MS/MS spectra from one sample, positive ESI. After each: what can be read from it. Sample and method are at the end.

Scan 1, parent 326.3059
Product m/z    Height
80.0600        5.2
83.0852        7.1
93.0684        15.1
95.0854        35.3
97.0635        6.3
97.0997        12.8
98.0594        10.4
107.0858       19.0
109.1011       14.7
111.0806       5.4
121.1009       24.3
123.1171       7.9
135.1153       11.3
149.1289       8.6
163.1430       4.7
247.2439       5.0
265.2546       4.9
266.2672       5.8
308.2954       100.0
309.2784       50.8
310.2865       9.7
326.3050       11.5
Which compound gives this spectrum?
A weak lead: NAE 18:1, C20H39NO2, [M+H]+. It comes off at 7.6 min.
Assigned peaks: m/z 83.0852 C6H11+; m/z 95.0854 C7H11+; m/z 98.0594 C5H8NO+; m/z 107.0858 C8H11+; m/z 109.1011 C8H13+; m/z 111.0806 C7H11O+; m/z 121.1009 C9H13+; m/z 123.1171 C9H15+; m/z 308.2954 C20H38NO+ loss of H2O; m/z 309.2784 C20H37O2+ loss of NH3; m/z 326.3050 precursor

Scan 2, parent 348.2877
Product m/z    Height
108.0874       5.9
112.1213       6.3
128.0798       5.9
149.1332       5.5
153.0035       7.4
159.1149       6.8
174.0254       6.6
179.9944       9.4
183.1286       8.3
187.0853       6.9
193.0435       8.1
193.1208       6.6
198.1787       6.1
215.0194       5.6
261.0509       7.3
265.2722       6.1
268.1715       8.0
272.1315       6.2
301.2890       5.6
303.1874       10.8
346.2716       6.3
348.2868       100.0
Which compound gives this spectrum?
The ion is C20H39NNaO2+. Another ion of the same compound would help confirm this. It comes off at 7.6 min.

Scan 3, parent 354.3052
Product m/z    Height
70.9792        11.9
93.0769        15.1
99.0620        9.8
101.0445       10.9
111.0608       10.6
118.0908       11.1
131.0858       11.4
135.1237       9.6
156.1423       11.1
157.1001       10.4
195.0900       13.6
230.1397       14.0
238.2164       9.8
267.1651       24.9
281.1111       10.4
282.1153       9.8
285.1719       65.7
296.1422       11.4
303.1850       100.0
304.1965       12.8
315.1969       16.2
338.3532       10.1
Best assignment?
By mass alone: 131.0858 C10H11+. It comes off at 7.7 min.

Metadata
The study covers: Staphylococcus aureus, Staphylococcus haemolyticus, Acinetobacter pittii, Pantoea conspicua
Mass spectrometer: maXis
Study design: Bacterial isolates from the International Space Station were extracted with 50% methanol and profiled by C18 LC-MS/MS in positive mode. The study pairs metabolomic data with metagenomes of each isolate. Runs include isolate samples, solvent and resuspension buffer blanks.
This injection: extract: 50% methanol; material: bacterial isolate extract; method: C18 reversed phase, positive mode, maXis Impact
Dataset: Metabolome vs Metagenome Project
MassIVE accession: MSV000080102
